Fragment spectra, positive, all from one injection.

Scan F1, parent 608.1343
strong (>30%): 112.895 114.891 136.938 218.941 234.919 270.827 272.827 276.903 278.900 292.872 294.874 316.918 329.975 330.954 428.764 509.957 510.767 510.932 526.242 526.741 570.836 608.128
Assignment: Likely inorganic or metal-containing ion. This scan alone may not settle the call. Estimated probability 0.78. Elutes at 0.4 min.

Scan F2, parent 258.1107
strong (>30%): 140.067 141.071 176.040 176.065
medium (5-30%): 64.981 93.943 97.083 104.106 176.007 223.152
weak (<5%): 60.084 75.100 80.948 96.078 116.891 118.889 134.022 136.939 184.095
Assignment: Ion formula C8H21NO6P+; adduct and structure open. This scan alone may not settle the call. Much of the strong signal is not assigned to this ion. Elutes at 0.4 min.

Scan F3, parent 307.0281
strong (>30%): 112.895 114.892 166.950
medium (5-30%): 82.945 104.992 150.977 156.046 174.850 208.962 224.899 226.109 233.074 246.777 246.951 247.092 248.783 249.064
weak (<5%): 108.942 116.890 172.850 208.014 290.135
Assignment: Likely inorganic or metal-containing ion. Estimated probability 0.80. Elutes at 0.4 min.

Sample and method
Sample origin: Ovis aries
Run details: treatment: gestational BPA; material: plasma; dose: medium
Study: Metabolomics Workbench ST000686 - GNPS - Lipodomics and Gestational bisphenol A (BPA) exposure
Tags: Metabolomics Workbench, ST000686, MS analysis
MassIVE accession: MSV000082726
